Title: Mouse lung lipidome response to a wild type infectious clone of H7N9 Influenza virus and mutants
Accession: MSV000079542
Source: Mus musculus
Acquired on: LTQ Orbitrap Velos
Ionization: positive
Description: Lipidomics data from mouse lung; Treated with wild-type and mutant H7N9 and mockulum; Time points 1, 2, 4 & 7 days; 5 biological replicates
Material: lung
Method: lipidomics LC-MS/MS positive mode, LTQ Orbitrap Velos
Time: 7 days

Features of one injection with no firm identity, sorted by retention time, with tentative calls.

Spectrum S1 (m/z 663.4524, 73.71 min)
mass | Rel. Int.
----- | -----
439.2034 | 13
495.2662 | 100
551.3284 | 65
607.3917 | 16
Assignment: [M+H]+ of C42H63O4P, probably Tris(2,4-di-tert-butylphenyl)phosphate, CC(C)(C)c1ccc(OP(=O)(Oc2ccc(C(C)(C)C)cc2C(C)(C)C)Oc2ccc(C(C)(C)C)cc2C(C)(C)C)c(C(C)(C)C)c1. (p = 0.80).
Fragment ions: 439.2034 C26H32O4P+ | 495.2662 C30H40O4P+ | 551.3284 C34H48O4P+ | 607.3917 C38H56O4P+ loss of C4H8
Candidates for C42H63O4P [M+H]+, with the chance of each: Tris(2,4-di-tert-butylphenyl)phosphate, CC(C)(C)c1ccc(OP(=O)(Oc2ccc(C(C)(C)C)cc2C(C)(C)C)Oc2ccc(C(C)(C)C)cc2C(C)(C)C)c(C(C)(C)C)c1, p=0.80 | tris(3,5-ditert-butylphenyl) phosphate, CC(C)(C)c1cc(OP(=O)(Oc2cc(C(C)(C)C)cc(C(C)(C)C)c2)Oc2cc(C(C)(C)C)cc(C(C)(C)C)c2)cc(C(C)(C)C)c1, p=0.04 | other, p=0.16

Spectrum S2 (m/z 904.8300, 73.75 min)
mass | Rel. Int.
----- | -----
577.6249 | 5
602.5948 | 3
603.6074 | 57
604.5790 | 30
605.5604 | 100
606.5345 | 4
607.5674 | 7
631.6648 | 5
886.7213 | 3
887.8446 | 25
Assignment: Tentative composition C57H110NO6+. This scan alone may not settle the call.

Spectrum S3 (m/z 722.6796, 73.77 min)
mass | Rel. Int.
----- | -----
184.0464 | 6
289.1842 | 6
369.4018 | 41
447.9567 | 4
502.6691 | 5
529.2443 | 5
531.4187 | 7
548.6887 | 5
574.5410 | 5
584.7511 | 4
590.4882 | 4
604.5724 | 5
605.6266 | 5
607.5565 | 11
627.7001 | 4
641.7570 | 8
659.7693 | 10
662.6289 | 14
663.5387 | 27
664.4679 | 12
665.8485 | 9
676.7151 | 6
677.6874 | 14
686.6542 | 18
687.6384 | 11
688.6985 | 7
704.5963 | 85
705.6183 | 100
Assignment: Tentative composition C49H88NO2+. This scan alone may not settle the call. Some main peaks are unassigned, so the spectrum may be mixed.

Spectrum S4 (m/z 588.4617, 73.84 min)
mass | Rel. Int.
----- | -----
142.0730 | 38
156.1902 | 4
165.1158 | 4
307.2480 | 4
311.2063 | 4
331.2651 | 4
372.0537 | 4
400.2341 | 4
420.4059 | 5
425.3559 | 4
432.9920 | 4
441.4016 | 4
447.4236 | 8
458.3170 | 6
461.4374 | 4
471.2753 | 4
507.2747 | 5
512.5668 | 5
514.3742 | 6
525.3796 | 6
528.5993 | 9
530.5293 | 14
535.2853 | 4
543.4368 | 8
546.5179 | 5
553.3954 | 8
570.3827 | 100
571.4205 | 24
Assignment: Tentative composition C36H62NO5+. This scan alone may not settle the call.

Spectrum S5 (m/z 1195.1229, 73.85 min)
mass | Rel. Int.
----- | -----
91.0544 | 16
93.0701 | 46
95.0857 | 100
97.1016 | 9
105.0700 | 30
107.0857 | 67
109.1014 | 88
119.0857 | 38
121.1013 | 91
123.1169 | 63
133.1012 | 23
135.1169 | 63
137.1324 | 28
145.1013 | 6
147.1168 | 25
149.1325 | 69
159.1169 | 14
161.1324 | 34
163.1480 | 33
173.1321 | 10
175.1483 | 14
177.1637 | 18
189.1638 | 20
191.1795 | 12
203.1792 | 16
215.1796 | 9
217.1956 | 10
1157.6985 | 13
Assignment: By mass alone: 173.1321 C13H17+, 163.1480 C12H19+, 161.1324 C12H17+, 159.1169 C12H15+, 149.1325 C11H17+, 147.1168 C11H15+, 145.1013 C11H13+, 137.1324 C10H17+, 135.1169 C10H15+, 133.1012 C10H13+, 123.1169 C9H15+, 121.1013 C9H13+, 119.0857 C9H11+, 109.1014 C8H13+, 107.0857 C8H11+, 105.0700 C8H9+, 97.1016 C7H13+, 95.0857 C7H11+, 93.0701 C7H9+, 91.0544 C7H7+. Possible markers: 91.0544 (benzyl or tropylium).

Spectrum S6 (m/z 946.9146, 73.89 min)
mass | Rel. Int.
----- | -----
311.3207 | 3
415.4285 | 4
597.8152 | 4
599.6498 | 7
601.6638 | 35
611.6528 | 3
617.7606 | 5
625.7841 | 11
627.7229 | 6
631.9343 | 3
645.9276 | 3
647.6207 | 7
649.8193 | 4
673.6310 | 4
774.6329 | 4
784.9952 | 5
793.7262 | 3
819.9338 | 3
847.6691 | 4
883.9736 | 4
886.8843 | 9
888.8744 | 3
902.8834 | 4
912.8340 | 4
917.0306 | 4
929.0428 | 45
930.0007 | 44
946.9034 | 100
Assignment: Tentative composition C61H120NO5+. This scan alone may not settle the call.

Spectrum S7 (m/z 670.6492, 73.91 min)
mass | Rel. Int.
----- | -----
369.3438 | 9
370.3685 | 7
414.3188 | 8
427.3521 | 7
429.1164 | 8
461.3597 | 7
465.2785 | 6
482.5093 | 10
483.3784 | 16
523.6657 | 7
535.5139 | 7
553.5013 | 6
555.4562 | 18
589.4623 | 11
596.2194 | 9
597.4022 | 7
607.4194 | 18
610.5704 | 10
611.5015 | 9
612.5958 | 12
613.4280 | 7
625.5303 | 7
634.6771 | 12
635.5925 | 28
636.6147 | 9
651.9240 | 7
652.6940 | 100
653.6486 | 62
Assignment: Tentative composition C45H84NO2+.

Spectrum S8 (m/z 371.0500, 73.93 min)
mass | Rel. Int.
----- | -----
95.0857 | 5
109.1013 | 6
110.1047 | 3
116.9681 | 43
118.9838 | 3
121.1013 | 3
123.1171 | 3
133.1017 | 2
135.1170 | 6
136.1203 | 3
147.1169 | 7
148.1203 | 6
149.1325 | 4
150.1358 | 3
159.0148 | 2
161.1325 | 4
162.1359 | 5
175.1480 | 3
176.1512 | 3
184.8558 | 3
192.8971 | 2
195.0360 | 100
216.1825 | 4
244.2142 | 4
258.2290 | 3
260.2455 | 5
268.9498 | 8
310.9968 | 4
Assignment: By mass alone: 147.1169 C11H15+, 135.1170 C10H15+, 109.1013 C8H13+, 95.0857 C7H11+.
